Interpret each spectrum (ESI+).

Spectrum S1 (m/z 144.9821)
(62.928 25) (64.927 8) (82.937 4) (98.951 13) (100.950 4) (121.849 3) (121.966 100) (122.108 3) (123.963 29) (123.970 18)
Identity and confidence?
Likely inorganic or metal-containing ion. Confidence 0.80. RT = 827 s

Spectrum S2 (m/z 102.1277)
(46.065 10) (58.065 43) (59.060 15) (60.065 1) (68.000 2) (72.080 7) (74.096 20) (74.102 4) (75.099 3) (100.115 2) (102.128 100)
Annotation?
Likely Triethylamine, CCN(CC)CC (C6H15N, [M+H]+). Likely class: Organonitrogen compounds. Confidence 0.82. RT = 827 s.
Peak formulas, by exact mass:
  102.128 C6H16N+ (precursor)
  74.096 C4H12N+ (C2H4 lost)
  72.080 C4H10N+ (C2H6 lost)
  58.065 C3H8N+ (C3H8 lost)
  46.065 C2H8N+ (C4H8 lost)
Ranked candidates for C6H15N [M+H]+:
  Triethylamine, CCN(CC)CC: 82%
  other: 18%

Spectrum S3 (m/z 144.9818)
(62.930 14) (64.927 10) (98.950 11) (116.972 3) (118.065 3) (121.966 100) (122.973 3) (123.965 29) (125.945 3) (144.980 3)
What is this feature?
Likely inorganic or metal-containing ion. Confidence 0.80. RT = 828 s

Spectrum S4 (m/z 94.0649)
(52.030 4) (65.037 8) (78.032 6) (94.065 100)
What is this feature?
Ion formula C6H8N+; adduct and structure open. RT = 828 s

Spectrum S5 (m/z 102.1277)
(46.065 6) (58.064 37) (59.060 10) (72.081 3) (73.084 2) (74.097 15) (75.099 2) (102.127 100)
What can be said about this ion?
Likely Triethylamine, CCN(CC)CC (C6H15N, [M+H]+). Likely class: Organonitrogen compounds. Confidence 0.82. RT = 828 s.
Peak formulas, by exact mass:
  102.127 C6H16N+ (precursor)
  74.097 C4H12N+ (C2H4 lost)
  72.081 C4H10N+ (C2H6 lost)
  58.064 C3H8N+ (C3H8 lost)
  46.065 C2H8N+ (C4H8 lost)
Ranked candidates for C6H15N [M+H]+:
  Triethylamine, CCN(CC)CC: 82%
  other: 18%

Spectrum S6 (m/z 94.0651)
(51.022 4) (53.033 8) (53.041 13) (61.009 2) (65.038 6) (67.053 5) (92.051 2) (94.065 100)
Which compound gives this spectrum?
Ion formula C6H8N+; adduct and structure open. RT = 829 s

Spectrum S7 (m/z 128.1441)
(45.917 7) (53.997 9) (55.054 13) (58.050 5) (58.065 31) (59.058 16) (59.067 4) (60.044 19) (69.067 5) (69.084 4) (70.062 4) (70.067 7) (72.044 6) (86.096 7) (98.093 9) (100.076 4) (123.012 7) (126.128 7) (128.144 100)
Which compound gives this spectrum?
By mass alone: 126.128 C8H16N+, 86.096 C5H12N+, 58.065 C3H8N+, 55.054 C4H7+. Commonly read as 86.096 (leucine or isoleucine immonium), though other structures fit. RT = 829 s

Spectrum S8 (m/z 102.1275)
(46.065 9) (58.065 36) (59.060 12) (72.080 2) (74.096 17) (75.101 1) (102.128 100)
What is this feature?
Likely Triethylamine, CCN(CC)CC (C6H15N, [M+H]+). Likely class: Organonitrogen compounds. Confidence 0.82. RT = 829 s.
Peak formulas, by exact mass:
  102.128 C6H16N+ (precursor)
  74.096 C4H12N+ (C2H4 lost)
  72.080 C4H10N+ (C2H6 lost)
  58.065 C3H8N+ (C3H8 lost)
  46.065 C2H8N+ (C4H8 lost)
Ranked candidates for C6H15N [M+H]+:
  Triethylamine, CCN(CC)CC: 82%
  other: 18%

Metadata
Source: Dictyotales
Instrument: UHPLC-ESI-MS qTof
Preparation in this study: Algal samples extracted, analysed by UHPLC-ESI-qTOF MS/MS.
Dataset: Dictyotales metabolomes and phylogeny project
Keywords: Dictyotales, Biogeography, Chemotaxonomy, Phylogeny
